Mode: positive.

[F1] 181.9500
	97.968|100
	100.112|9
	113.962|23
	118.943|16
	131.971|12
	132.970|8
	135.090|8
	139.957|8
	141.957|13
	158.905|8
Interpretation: No confident match or formula. Observed at 306 s.

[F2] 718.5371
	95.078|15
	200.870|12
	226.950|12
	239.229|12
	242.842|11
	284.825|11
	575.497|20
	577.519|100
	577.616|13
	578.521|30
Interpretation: Ion formula C39H77NO8P+; adduct and structure open. Observed at 915 s.

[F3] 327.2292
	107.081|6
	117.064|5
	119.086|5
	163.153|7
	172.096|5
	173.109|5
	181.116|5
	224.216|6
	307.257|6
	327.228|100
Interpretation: Ion formula C20H32NaO2+; adduct and structure open. This ion alone may not settle the call. Observed at 1125 s.

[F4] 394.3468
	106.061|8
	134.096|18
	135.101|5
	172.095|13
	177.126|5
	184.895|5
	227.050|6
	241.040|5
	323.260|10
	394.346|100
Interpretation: Ion formula C28H44N+; adduct and structure open. This scan alone may not settle the call. Observed at 1135 s.

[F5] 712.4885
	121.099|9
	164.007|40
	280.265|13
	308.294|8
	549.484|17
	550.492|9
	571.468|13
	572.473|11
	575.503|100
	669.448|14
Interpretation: Ion C37H72NNaO8P+, likely [M+Na]+ of C37H72NO8P; structure open. Class: Glycerophospholipids. Confidence 0.87. Observed at 168 s.
Peak assignments: m/z 164.007 C2H8NNaO4P+ | m/z 280.265 C18H34NO+ | m/z 571.468 C35H64NaO4+ | m/z 575.503 C35H68NaO4+ | m/z 669.448 C35H67NaO8P+ loss of C2H5N

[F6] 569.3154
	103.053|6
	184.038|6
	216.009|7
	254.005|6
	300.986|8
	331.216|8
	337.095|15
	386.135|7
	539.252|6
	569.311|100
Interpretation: Tentative composition C24H50NaO13+. This ion alone may not settle the call. Observed at 569 s.

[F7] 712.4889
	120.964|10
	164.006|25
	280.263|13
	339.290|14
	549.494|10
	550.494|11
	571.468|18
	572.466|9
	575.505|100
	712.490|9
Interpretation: Ion C37H72NNaO8P+, likely [M+Na]+ of C37H72NO8P; structure open. Class: Glycerophospholipids. Confidence 0.86. Observed at 176 s.
Peak assignments: m/z 549.494 C35H65O4+ | m/z 571.468 C35H64NaO4+ | m/z 575.505 C35H68NaO4+ | m/z 712.490 C37H72NNaO8P+ (precursor)

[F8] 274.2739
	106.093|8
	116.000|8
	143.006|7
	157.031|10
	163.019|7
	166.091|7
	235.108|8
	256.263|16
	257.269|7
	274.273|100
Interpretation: Tentative composition C16H36NO2+. Observed at 360 s.

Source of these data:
Acquired on: maXis
Run type: blank
Title: Cave Bacteria Metabolic Profiling
Keywords: Cave Bacteria
Repository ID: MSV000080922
